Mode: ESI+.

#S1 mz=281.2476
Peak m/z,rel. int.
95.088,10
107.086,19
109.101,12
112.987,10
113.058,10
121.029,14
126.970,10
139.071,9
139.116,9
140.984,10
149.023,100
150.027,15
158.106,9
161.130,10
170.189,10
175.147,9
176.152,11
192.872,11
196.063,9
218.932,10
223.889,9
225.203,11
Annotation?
Ion formula probably C18H33O2+. Some main peaks are unassigned, so the spectrum may be mixed. Eluted at 14.6 min.

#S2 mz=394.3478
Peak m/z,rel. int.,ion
131.000,2,
134.097,25,C9H12N+
135.097,2,
167.012,2,
167.038,4,
173.021,2,
174.990,2,
175.007,3,
184.984,4,
189.003,3,
191.036,2,
200.022,2,
269.110,2,
275.285,2,
279.088,2,
281.124,2,
322.252,3,C23H32N+
323.261,2,
324.261,2,
350.230,2,
374.739,2,
394.347,100,precursor
Which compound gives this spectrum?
[M+H]+ of C28H43N; best candidate, uncertain: DODPA, CC(C)(C)CC(C)(C)c1ccc(Nc2ccc(C(C)(C)CC(C)(C)C)cc2)cc1. A better scan would help confirm this. Estimated probability 0.58. Eluted at 15.1 min.
Candidates for C28H43N [M+H]+, with the chance of each: DODPA, CC(C)(C)CC(C)(C)c1ccc(Nc2ccc(C(C)(C)CC(C)(C)C)cc2)cc1 0.58; CCC(C)CC(C)(C)c1ccc(Nc2ccc(C(C)(C)CC(C)(C)C)cc2)cc1 0.05; not listed 0.37

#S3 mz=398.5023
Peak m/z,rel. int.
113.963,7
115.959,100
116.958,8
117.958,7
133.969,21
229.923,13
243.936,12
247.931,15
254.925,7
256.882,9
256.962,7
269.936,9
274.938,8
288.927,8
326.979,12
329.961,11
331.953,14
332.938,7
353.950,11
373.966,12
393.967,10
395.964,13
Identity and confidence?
Likely inorganic or metal-containing ion. Estimated probability 0.80. Eluted at 17.0 min.

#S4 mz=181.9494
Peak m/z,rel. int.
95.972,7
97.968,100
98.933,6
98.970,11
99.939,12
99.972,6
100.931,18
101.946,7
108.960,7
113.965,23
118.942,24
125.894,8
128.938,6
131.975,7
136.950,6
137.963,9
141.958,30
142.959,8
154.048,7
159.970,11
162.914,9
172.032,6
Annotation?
Likely inorganic or metal-containing ion. Estimated probability 0.80. Eluted at 17.1 min.

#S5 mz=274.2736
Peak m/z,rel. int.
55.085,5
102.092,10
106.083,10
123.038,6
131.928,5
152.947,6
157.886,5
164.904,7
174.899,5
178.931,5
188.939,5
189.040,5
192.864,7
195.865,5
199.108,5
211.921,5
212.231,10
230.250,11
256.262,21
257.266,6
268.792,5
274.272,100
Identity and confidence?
Ion formula probably C16H36NO2+. Eluted at 18.0 min.

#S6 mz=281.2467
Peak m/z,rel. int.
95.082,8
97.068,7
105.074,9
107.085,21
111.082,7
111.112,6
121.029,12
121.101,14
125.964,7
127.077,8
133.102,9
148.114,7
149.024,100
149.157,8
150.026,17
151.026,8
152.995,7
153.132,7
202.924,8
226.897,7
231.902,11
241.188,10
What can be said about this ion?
Ion formula probably C18H33O2+. Some main peaks are unassigned, so the spectrum may be mixed. Eluted at 18.5 min.

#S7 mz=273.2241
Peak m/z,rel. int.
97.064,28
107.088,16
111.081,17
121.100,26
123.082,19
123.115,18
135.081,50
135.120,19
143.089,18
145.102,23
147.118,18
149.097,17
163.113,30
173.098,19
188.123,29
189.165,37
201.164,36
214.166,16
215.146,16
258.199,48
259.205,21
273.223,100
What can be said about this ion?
Small ions: 149.097 C10H13O+, 145.102 C11H13+. No formula scored well. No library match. Eluted at 18.7 min.

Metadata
Mass spectrometer: maXis
Method: organic extract, maXis
Run type: blank
Title: Human dataset
